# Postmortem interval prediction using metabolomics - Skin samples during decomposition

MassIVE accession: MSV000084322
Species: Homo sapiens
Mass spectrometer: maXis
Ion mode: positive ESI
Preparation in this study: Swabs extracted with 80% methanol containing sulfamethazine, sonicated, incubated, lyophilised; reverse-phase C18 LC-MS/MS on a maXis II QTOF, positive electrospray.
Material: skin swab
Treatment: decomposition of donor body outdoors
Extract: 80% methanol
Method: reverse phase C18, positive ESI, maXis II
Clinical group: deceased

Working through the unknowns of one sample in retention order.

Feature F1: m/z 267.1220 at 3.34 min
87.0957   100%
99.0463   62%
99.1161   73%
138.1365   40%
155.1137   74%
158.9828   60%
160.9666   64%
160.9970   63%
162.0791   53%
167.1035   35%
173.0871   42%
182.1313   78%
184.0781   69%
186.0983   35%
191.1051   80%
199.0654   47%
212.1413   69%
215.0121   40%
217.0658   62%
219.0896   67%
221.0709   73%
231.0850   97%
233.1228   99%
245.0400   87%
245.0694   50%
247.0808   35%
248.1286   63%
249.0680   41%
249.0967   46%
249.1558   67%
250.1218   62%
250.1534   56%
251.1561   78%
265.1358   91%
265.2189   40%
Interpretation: Tentative composition C12H20NaO5+. Another ion of the same compound would help confirm this.

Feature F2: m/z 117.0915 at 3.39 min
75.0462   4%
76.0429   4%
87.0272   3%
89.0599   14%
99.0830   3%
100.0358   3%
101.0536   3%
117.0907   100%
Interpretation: C6H13O2+; most likely C6H12O2 as [M+H]+. No structure assigned.

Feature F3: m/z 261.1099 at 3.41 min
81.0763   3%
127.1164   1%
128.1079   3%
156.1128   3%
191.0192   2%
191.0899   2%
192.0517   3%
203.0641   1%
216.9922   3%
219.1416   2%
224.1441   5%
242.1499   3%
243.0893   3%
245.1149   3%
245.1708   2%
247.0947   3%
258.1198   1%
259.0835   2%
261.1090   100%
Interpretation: Tentative composition C13H18NaO4+. Another ion of the same compound would help confirm this.

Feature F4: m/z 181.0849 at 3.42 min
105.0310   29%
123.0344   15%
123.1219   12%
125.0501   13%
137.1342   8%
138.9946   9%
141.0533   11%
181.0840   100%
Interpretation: The ion is C10H13O3+. This scan alone may not settle the call.

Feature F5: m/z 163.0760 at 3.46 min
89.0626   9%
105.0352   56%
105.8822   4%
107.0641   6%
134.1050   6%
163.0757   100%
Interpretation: The ion is C10H11O2+. This scan alone may not settle the call.
Possible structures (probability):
- Allyl benzoate, C=CCOC(=O)c1ccccc1 as [M+H]+: 0.22
- Benzoylacetone, CC(=O)CC(=O)c1ccccc1 as [M+H]+: 0.11
- 3-hydroxypropyl benzoate, O=C(OCCCO)c1ccccc1 as [M+H-H2O]+: 0.10
- cyclopropyl benzoate, O=C(OC1CC1)c1ccccc1 as [M+H]+: 0.03
- none of these: 0.54
Fragment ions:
- 105.0352 C7H5O+ loss of C3H6O
- 163.0757 C10H11O2+ (precursor)

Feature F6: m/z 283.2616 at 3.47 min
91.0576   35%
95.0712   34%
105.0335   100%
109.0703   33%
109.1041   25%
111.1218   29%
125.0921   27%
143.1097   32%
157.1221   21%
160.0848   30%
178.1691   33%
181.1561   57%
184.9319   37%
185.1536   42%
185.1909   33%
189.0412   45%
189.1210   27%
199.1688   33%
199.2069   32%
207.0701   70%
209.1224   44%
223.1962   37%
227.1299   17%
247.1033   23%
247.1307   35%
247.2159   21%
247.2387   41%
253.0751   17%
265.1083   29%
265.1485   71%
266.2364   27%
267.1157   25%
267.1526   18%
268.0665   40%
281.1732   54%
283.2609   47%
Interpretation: Tentative composition C18H35O2+.

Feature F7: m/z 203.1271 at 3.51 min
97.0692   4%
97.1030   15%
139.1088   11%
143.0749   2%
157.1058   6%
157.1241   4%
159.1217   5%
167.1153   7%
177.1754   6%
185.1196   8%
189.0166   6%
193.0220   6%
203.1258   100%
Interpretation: The ion is C10H19O4+. This scan alone may not settle the call.

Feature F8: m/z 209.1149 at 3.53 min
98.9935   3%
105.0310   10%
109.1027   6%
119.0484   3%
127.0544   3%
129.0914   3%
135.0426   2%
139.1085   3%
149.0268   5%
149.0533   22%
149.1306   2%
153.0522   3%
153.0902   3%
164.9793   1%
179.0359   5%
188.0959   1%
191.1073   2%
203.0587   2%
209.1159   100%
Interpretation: Tentative composition C12H17O3+. This scan alone may not settle the call.
